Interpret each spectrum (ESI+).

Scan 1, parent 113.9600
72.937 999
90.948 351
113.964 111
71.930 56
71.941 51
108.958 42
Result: Reads as inorganic or metal-containing ion. Observed at 7.3 min.

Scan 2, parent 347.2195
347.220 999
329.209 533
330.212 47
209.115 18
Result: Likely formula C19H32O4 ([M+Na]+, ion C19H32NaO4+). Observed at 7.3 min.
Peak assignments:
347.220 = precursor
329.209 = C19H30NaO3+ (H2O lost)

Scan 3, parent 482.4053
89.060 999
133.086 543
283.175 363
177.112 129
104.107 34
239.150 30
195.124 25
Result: Likely formula C25H52O7 ([M+NH4]+, ion C25H56NO7+). Likely class: Organooxygen compounds. Observed at 7.4 min.
Peak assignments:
283.175 = C12H27O7+
Ranked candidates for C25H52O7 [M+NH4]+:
CCCCCCCCCCCCCOCCOCCOCCOCCOCCOCCO (27%)
CCCCCCCCCCCC(C)OCCOCCOCCOCCOCCOCCO (in silico) (8%)
none of these (65%)

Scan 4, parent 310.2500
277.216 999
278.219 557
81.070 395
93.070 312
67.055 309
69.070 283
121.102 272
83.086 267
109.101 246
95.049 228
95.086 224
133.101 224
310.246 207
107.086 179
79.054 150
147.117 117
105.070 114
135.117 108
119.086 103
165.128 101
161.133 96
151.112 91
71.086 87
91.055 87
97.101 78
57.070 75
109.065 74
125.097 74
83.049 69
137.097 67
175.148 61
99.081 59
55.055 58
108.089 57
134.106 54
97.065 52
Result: Fragments with one fitting formula: 165.128 C11H17O+, 161.133 C12H17+, 151.112 C10H15O+, 147.117 C11H15+, 137.097 C9H13O+, 135.117 C10H15+, 133.101 C10H13+, 125.097 C8H13O+, 121.102 C9H13+, 119.086 C9H11+, 109.101 C8H13+, 109.065 C7H9O+, 107.086 C8H11+, 105.070 C8H9+, 99.081 C6H11O+, 97.101 C7H13+, 97.065 C6H9O+, 95.086 C7H11+, 95.049 C6H7O+, 93.070 C7H9+, 91.055 C7H7+, 83.086 C6H11+, 83.049 C5H7O+, 81.070 C6H9+, 79.054 C6H7+, 71.086 C5H11+, 69.070 C5H9+, 67.055 C5H7+, 57.070 C4H9+, 55.055 C4H7+. No confident formula. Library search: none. Observed at 7.4 min.

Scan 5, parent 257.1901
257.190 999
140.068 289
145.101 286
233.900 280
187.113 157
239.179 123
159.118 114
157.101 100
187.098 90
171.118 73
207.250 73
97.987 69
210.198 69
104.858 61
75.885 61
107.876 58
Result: Likely formula C18H24O ([M+H]+, ion C18H25O+). Observed at 7.4 min.

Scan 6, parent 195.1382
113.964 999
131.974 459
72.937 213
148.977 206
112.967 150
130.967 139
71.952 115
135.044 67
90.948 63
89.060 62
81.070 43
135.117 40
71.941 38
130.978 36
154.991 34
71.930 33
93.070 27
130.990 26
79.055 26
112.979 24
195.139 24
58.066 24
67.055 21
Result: Likely formula C12H18O2 ([M+H]+, ion C12H19O2+). Some main peaks are unassigned, so the spectrum may be mixed. Observed at 7.4 min.

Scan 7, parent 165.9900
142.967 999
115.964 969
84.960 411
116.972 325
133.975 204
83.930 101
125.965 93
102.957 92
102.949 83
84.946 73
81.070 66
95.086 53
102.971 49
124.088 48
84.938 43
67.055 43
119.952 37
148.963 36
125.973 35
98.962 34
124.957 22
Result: Reads as inorganic or metal-containing ion. Observed at 7.4 min.

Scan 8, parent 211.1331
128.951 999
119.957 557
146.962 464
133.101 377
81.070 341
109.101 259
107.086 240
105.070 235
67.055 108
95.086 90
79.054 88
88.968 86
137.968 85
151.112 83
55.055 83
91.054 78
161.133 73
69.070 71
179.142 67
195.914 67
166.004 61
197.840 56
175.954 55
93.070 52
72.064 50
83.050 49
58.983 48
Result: The ion is C12H19O3+. Some main peaks are unassigned, so the spectrum may be mixed. Observed at 7.4 min.

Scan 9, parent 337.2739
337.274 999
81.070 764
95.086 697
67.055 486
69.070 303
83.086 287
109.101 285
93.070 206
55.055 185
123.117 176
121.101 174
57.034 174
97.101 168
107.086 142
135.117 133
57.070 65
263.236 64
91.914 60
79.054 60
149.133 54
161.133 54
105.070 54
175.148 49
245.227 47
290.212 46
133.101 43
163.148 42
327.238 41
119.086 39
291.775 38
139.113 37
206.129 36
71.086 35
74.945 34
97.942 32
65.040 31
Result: Tentatively the lipid MG 18:2 (C21H38O4, [M+H-H2O]+). Observed at 7.4 min.
Peak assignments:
337.274 = precursor
245.227 = C18H29+ (C3H8O3 lost)
175.148 = C13H19+
163.148 = C12H19+
161.133 = C12H17+
149.133 = C11H17+
139.113 = C9H15O+
135.117 = C10H15+
133.101 = C10H13+
123.117 = C9H15+
121.101 = C9H13+
119.086 = C9H11+
109.101 = C8H13+
107.086 = C8H11+
105.070 = C8H9+
97.101 = C7H13+
95.086 = C7H11+
93.070 = C7H9+
83.086 = C6H11+
81.070 = C6H9+
79.054 = C6H7+
71.086 = C5H11+
69.070 = C5H9+
67.055 = C5H7+
57.070 = C4H9+
57.034 = C3H5O+
55.055 = C4H7+

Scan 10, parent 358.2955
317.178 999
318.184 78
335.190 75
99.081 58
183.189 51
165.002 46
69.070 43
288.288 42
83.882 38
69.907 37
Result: Best ion formula, uncertain: C20H40NO4+. Another ion of the same compound would help confirm this. Some main peaks are unassigned, so the spectrum may be mixed. Observed at 7.4 min.

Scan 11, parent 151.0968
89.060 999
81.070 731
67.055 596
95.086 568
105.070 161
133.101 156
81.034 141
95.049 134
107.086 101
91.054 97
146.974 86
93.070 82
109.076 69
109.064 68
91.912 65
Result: Likely Triethylene glycol, OCCOCCOCCO (C6H14O4, [M+H]+). Observed at 7.4 min.

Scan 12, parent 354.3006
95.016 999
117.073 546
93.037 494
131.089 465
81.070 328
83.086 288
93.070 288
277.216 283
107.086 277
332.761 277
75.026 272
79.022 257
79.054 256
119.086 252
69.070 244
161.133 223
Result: Best ion formula, uncertain: C21H40NO3+. Some main peaks are unassigned, so the spectrum may be mixed. Observed at 7.5 min.

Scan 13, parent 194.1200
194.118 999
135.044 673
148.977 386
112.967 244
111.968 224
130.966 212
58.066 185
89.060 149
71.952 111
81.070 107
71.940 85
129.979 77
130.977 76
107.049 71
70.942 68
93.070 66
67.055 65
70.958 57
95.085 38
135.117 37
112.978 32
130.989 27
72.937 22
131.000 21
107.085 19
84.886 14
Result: Likely formula C11H15NO2 ([M+H]+, ion C11H16NO2+). Observed at 7.5 min.

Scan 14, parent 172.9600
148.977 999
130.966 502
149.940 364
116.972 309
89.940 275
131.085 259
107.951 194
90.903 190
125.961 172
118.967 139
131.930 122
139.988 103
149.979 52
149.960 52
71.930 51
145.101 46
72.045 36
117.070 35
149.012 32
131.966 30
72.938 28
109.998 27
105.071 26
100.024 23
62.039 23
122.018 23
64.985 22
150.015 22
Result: Reads as inorganic or metal-containing ion. Observed at 7.5 min.

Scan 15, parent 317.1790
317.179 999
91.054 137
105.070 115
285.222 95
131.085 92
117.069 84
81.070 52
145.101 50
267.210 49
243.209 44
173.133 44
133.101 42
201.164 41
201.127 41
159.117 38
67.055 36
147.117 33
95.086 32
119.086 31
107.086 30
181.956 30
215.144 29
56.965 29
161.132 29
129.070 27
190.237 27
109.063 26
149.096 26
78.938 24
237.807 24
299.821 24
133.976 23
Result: Fragments with one fitting formula: 173.133 C13H17+, 161.132 C12H17+, 159.117 C12H15+, 147.117 C11H15+, 145.101 C11H13+, 133.101 C10H13+, 131.085 C10H11+, 129.070 C10H9+, 119.086 C9H11+, 117.069 C9H9+, 107.086 C8H11+, 105.070 C8H9+, 95.086 C7H11+, 91.054 C7H7+, 81.070 C6H9+, 67.055 C5H7+. Possible markers: 91.054 (benzyl or tropylium). No confident formula. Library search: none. Observed at 7.5 min.

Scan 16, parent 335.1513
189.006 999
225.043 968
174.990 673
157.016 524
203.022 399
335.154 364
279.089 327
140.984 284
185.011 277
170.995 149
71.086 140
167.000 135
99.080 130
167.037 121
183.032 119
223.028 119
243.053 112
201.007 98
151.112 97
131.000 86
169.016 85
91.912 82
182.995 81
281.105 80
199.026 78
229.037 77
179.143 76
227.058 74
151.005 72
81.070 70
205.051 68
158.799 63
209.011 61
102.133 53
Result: Likely nickel adduct ion: NiC16H27N3O+. This scan alone may not settle the call. Observed at 7.5 min.

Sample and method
Species: Mus musculus
Instrument: Q Exactive
Sample metadata: extract: methanol-water (1:1); material: kidney; sex: female; method: C18 reverse phase, positive ESI, Q Exactive
Dataset: ABX 3D Mouse Plates 17-21
